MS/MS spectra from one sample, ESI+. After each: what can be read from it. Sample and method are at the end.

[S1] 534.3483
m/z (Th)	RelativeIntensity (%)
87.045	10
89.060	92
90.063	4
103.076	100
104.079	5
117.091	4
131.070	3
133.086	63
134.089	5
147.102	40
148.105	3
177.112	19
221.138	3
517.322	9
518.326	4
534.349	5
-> Peaks explained: 147.102 C7H15O3+, 103.076 C5H11O2+, 89.060 C4H9O2+. Likely COCCOCCOCCOCCOCCOCCOCCOCCOCCOCCOCCO (C23H48O12, [M+NH4]+). Likely class: Organooxygen compounds. Elutes at 165 s.
Possible structures for C23H48O12 [M+NH4]+ (probability): COCCOCCOCCOCCOCCOCCOCCOCCOCCOCCOCCO 77% | none of these 23%

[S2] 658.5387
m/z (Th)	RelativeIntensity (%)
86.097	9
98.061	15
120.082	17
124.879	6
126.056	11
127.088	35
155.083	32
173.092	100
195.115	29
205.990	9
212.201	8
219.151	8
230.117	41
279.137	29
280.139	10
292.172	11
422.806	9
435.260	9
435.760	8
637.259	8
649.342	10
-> Low-mass fragments fit 173.092 C7H13N2O3+, 126.056 C6H8NO2+, 120.082 C8H10N+, 86.097 C5H12N+. Often a marker: 120.082 (phenylalanine immonium); isomers are possible. Elutes at 165 s.

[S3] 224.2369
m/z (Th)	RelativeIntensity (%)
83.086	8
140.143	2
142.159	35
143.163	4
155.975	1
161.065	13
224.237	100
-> Fragments: 142.159 C9H20N+, 140.143 C9H18N+, 83.086 C6H11+. Ion C15H30N+, likely [M+H]+ of C15H29N; structure open. Likely class: Organonitrogen compounds. Elutes at 165 s.

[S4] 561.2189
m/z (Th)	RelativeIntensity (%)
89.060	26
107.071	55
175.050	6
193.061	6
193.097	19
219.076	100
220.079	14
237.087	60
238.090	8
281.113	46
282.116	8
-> Low-mass fragments fit 107.071 C4H11O3+, 89.060 C4H9O2+. Often a marker: 89.060 (polyethylene glycol unit); isomers are possible. Elutes at 167 s.

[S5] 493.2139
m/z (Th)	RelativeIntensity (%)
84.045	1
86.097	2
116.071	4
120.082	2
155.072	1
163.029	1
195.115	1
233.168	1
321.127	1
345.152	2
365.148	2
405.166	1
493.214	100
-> Low-mass fragments fit 116.071 C5H10NO2+, 86.097 C5H12N+, 84.045 C4H6NO+. Often a marker: 86.097 (leucine or isoleucine immonium); isomers are possible. Elutes at 168 s.

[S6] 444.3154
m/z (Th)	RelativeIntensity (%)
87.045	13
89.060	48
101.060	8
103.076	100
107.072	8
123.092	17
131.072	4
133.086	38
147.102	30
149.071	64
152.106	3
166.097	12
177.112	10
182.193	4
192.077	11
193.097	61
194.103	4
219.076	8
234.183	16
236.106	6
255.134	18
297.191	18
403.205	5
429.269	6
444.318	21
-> Best ion formula, uncertain: C20H46NO9+. Elutes at 168 s.

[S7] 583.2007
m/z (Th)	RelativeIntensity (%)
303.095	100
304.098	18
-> Candidate ion formulas, none certain: C22H35N2O16+ (100% of fragment height). Elutes at 168 s.

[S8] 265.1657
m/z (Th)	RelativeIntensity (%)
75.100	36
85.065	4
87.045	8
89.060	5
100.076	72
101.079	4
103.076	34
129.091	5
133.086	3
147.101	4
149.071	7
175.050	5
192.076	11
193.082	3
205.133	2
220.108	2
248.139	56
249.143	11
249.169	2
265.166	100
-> Mass differences fit NH3 to 248.139. Peaks explained: 248.139 C13H18N3O2+, 103.076 C5H11O2+, 100.076 C5H10NO+. Ion C13H21N4O2+, likely [M+H]+ of C13H20N4O2; structure open. Elutes at 168 s.

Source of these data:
Species: Homo sapiens
MS platform: Q Exactive
Study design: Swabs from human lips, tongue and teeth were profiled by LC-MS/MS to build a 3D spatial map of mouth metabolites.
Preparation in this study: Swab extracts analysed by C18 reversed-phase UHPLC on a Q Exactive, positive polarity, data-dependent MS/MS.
Method: C18 RP-UHPLC, Q Exactive, positive mode
Material: mouth swab
Project: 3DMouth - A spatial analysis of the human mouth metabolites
